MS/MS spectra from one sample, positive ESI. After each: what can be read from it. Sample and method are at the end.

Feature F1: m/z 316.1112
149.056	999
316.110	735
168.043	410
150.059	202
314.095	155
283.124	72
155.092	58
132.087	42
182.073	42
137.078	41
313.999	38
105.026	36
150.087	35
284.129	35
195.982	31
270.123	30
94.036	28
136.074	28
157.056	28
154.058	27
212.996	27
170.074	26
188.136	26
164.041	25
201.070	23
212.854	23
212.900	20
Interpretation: Likely formula C16H17N3O2S ([M+H]+, ion C16H18N3O2S+). Class: Benzimidazoles. This scan alone may not settle the call. Retention 2.6 min.
Structure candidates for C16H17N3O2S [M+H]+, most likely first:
- Omeprazole 4-desmethylthioether, COc1ccc2nc(SCc3[nH]cc(C)c(=O)c3C)[nH]c2c1 30%
- not listed 70%

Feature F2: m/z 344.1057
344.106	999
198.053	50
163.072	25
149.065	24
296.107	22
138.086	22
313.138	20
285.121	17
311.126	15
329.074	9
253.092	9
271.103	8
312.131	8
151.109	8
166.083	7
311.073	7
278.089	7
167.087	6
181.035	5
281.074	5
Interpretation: Best ion formula, uncertain: C17H18N3O3S+. Retention 2.6 min.

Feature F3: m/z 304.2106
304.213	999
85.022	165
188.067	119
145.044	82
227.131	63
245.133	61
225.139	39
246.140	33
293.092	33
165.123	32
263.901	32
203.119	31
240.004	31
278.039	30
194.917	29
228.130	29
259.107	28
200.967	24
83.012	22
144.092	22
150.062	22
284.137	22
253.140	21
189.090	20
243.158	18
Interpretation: Best ion formula, uncertain: C15H30NO5+. This scan alone may not settle the call. Retention 2.6 min.

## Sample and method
Source: Homo sapiens
Mass spectrometer: maXis
Run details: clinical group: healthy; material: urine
Project: DrugMetabolism
Keywords: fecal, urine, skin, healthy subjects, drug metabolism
